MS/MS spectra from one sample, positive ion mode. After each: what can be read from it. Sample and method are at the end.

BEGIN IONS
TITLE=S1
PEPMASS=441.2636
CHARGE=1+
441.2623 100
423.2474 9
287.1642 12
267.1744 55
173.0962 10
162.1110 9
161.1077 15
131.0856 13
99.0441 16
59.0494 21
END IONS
C27H37O5+; most likely C27H36O5 as [M+H]+. No structure assigned. Class: Steroids and steroid derivatives. Confidence 0.85. Observed at 6.2 min.
Peaks: m/z 441.2623 C27H37O5+ (precursor); m/z 287.1642 C18H23O3+; m/z 267.1744 C19H23O+; m/z 173.0962 C12H13O+; m/z 131.0856 C10H11+; m/z 99.0441 C5H7O2+; m/z 59.0494 C3H7O+

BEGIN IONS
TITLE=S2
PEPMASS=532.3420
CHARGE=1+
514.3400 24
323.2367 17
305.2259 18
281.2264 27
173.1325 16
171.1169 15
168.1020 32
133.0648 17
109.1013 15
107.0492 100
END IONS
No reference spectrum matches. Tentative formulas, best first: C34H46NO4+ (score 0.60, explains 86%). If C34H46NO4+: main product ions: 323.2367 C23H31O+, 305.2259 C23H29+, 281.2264 C21H29+, 173.1325 C13H17+, 171.1169 C13H15+, 168.1020 C9H14NO2+, 133.0648 C9H9O+, 109.1013 C8H13+, 107.0492 C7H7O+. Observed at 6.4 min.

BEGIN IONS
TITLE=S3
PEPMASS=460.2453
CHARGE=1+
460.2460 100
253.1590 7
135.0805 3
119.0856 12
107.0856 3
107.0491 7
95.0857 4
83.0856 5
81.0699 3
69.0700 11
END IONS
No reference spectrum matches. Tentative formulas, best first: C22H39NO7P+ (score 0.18, explains 96%). Small ions: 135.0805 C9H11O+, 119.0856 C9H11+, 107.0856 C8H11+, 107.0491 C7H7O+, 95.0857 C7H11+, 83.0856 C6H11+, 81.0699 C6H9+, 69.0700 C5H9+. Observed at 6.3 min.

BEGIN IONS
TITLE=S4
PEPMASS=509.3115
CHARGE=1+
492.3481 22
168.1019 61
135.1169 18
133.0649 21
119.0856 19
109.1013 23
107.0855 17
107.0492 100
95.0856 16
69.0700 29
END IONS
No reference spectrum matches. Formula: undetermined. Small ions: 135.1169 C10H15+, 119.0856 C9H11+, 109.1013 C8H13+, 107.0855 C8H11+, 107.0492 C7H7O+, 95.0856 C7H11+, 69.0700 C5H9+. Observed at 6.3 min.

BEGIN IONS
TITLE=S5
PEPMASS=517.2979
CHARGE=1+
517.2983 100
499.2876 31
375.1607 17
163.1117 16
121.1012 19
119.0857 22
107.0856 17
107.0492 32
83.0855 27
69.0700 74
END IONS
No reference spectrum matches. Tentative formulas, best first: C21H45N2O12+ (score 0.10, explains 100%); C32H42N2O2P+ (score 0.10, explains 95%). Losses from the precursor: H2O to 499.2876. Small ions: 163.1117 C11H15O+, 119.0857 C9H11+, 107.0856 C8H11+, 107.0492 C7H7O+, 83.0855 C6H11+, 69.0700 C5H9+. Observed at 6.3 min.

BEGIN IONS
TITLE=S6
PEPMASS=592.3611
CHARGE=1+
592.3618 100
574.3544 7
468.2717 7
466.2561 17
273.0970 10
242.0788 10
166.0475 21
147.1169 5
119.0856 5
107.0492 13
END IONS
C34H51NNaO6+; most likely C34H51NO6 as [M+Na]+. No structure assigned. Confidence 0.83. Observed at 6.3 min.
Peaks: m/z 592.3618 C34H51NNaO6+ (precursor); m/z 468.2717 C26H39NNaO5+; m/z 466.2561 C26H37NNaO5+; m/z 273.0970 C13H16NNaO4+•; m/z 242.0788 C12H13NNaO3+; m/z 166.0475 C6H9NNaO3+; m/z 147.1169 C11H15+; m/z 119.0856 C9H11+; m/z 107.0492 C7H7O+

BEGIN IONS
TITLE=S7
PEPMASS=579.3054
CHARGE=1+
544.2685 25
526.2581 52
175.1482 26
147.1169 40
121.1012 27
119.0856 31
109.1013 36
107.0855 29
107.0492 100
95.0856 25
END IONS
Ion formula probably C33H43N2O7+. This scan alone may not settle the call. Confidence 0.64. Observed at 6.6 min.
Peaks: m/z 544.2685 C33H38NO6+ (H2O + NH3 lost); m/z 526.2581 C33H36NO5+ (2 H2O + NH3 lost); m/z 175.1482 C13H19+; m/z 147.1169 C11H15+; m/z 119.0856 C9H11+; m/z 109.1013 C8H13+; m/z 107.0855 C8H11+; m/z 107.0492 C7H7O+; m/z 95.0856 C7H11+

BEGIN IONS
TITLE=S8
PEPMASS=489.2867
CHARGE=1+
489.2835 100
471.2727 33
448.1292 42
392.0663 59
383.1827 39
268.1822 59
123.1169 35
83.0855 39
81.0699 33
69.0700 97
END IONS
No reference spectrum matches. Formula: undetermined. Small ions: 123.1169 C9H15+, 83.0855 C6H11+, 81.0699 C6H9+, 69.0700 C5H9+. Observed at 6.3 min.

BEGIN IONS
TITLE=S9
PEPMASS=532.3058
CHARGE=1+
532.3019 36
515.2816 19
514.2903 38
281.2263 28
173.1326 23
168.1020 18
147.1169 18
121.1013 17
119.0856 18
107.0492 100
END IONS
C33H42NO5+; most likely C33H41NO5 as [M+H]+. No structure assigned. Confidence 0.79. Observed at 6.6 min.
Peaks: m/z 532.3019 C33H42NO5+ (precursor); m/z 281.2263 C21H29+; m/z 173.1326 C13H17+; m/z 168.1020 C9H14NO2+; m/z 147.1169 C11H15+; m/z 119.0856 C9H11+; m/z 107.0492 C7H7O+

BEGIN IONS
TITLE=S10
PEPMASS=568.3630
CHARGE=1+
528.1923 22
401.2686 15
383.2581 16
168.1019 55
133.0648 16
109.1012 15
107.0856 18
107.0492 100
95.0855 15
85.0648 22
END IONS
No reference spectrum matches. Tentative formulas, best first: C34H50NO6+ (score 0.76, explains 94%). If C34H50NO6+: main product ions: 401.2686 C25H37O4+, 383.2581 C25H35O3+, 168.1019 C9H14NO2+, 133.0648 C9H9O+, 109.1012 C8H13+, 107.0856 C8H11+, 107.0492 C7H7O+, 95.0855 C7H11+, 85.0648 C5H9O+. Observed at 6.5 min.

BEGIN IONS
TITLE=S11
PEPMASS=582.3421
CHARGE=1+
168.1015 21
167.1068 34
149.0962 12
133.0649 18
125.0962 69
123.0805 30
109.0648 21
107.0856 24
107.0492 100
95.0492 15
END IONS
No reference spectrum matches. Tentative formulas, best first: C34H48NO7+ (score 0.81, explains 100%). If C34H48NO7+: assigned ions: 168.1015 C9H14NO2+, 167.1068 C10H15O2+, 149.0962 C10H13O+, 133.0649 C9H9O+, 125.0962 C8H13O+, 123.0805 C8H11O+, 109.0648 C7H9O+, 107.0856 C8H11+, 107.0492 C7H7O+, 95.0492 C6H7O+. Observed at 6.3 min.

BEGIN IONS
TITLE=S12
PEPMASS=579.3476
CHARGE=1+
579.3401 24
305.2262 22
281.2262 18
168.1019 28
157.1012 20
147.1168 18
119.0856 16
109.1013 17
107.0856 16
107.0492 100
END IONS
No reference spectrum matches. Formula: undetermined. Small ions: 157.1012 C12H13+, 147.1168 C11H15+, 119.0856 C9H11+, 109.1013 C8H13+, 107.0856 C8H11+, 107.0492 C7H7O+. Observed at 6.1 min.

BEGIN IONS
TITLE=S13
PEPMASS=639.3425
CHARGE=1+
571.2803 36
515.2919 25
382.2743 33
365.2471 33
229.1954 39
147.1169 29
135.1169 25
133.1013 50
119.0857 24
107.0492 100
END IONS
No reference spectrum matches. Tentative formulas, best first: C39H47N2O6+ (score 0.47, explains 96%). Losses from the precursor: C5H8 to 571.2803. Small ions: 147.1169 C11H15+, 135.1169 C10H15+, 133.1013 C10H13+, 119.0857 C9H11+, 107.0492 C7H7O+. Observed at 6.6 min.

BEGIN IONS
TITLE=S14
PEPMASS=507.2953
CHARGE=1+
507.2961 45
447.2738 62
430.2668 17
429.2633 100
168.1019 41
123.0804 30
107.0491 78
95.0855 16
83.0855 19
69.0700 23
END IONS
C28H43O8+; most likely C28H42O8 as [M+H]+. No structure assigned. Confidence 0.80. Observed at 6.2 min.
Peaks: m/z 507.2961 C28H43O8+ (precursor); m/z 447.2738 C26H39O6+ (C2H4O2 lost); m/z 429.2633 C26H37O5+ (C2H6O3 lost); m/z 123.0804 C8H11O+; m/z 107.0491 C7H7O+; m/z 95.0855 C7H11+; m/z 83.0855 C6H11+; m/z 69.0700 C5H9+

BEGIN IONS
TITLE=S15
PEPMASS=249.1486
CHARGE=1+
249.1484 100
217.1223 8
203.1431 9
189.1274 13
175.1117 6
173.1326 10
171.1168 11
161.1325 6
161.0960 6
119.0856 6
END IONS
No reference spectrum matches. Formula: undetermined. Losses from the precursor: CH4O to 217.1223, CH2O2 to 203.1431, C2H4O2 to 189.1274. Small ions: 173.1326 C13H17+, 171.1168 C13H15+, 161.1325 C12H17+, 119.0856 C9H11+. Observed at 6.2 min.

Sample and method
Organism: Alternaria
Acquired on: Q Exactive
Preparation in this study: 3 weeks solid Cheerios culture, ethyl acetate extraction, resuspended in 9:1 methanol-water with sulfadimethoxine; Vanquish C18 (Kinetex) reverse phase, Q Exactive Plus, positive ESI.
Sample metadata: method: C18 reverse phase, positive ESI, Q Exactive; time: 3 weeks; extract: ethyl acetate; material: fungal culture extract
Project: Chemical and Genetic Fungal Diversity
